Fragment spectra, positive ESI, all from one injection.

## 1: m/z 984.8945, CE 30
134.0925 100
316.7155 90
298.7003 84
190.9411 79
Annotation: Tentative composition C63H118NO6+. Retention 1302 s.

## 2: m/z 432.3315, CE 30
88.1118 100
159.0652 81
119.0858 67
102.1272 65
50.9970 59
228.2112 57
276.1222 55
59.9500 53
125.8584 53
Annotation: Tentative composition C23H46NO6+. This scan alone may not settle the call. (p = 0.88) The spectrum may be mixed. Retention 1302 s.
Peaks:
- 119.0858 C9H11+
- 159.0652 C7H11O4+

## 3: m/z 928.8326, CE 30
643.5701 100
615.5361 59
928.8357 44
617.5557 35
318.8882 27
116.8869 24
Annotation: Ion formula C59H110NO6+; adduct and structure open. The spectrum may be mixed. Retention 1302 s.

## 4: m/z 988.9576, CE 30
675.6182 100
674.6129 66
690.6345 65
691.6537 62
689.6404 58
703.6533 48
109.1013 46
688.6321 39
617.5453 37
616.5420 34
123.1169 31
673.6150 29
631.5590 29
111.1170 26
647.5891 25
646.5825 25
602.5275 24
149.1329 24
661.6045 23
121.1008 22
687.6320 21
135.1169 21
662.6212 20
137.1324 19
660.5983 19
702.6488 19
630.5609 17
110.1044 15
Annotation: Low-mass fragments fit 137.1324 C10H17+, 135.1169 C10H15+, 123.1169 C9H15+, 121.1008 C9H13+, 111.1170 C8H15+, 109.1013 C8H13+. The spectrum may be mixed. Retention 1302 s.

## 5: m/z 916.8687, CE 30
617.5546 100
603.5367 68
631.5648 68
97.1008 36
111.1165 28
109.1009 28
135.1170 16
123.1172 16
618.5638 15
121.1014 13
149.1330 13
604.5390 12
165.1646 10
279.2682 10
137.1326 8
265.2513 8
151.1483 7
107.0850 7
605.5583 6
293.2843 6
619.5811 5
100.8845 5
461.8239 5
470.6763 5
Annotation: Tentative composition C59H114NO5+. (p = 0.73). Retention 1302 s.
Peaks:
- 97.1008 C7H13+
- 107.0850 C8H11+
- 109.1009 C8H13+
- 111.1165 C8H15+
- 121.1014 C9H13+
- 123.1172 C9H15+
- 135.1170 C10H15+
- 137.1326 C10H17+
- 149.1330 C11H17+
- 151.1483 C11H19+
- 265.2513 C18H33O+
- 279.2682 C19H35O+
- 631.5648 C41H75O4+

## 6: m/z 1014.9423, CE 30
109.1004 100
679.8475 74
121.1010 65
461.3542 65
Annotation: Tentative composition C65H124NO6+. Retention 1302 s.
Peaks:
- 109.1004 C8H13+
- 121.1010 C9H13+

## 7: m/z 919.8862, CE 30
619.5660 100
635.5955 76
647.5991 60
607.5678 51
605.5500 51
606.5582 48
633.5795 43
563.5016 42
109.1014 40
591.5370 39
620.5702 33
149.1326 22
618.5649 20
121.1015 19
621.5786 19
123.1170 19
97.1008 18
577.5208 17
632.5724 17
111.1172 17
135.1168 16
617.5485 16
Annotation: Tentative composition C59H116NO5+. Retention 1302 s.

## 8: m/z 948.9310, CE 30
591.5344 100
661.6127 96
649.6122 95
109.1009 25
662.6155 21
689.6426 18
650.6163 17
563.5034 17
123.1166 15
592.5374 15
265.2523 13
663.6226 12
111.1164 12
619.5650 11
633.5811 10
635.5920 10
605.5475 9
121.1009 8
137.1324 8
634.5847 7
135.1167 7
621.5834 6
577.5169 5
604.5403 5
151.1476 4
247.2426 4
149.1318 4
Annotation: Tentative composition C61H122NO5+. Much of the strong signal is not assigned to this ion. The spectrum may be mixed. Retention 1303 s.

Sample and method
Organism or sample type: Caenorhabditis elegans
Instrument: Thermo Orbitrap ID-X Tribrid
Study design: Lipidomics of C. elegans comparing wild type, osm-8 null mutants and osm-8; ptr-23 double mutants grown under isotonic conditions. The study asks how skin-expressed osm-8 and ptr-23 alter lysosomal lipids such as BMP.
Run details: medium: NGM plates with OP50, 51 mM NaCl; genotype: wild type; material: whole worms (day 1 adults); time: day 1 adult; method: positive mode lipidomics, C18
Dataset: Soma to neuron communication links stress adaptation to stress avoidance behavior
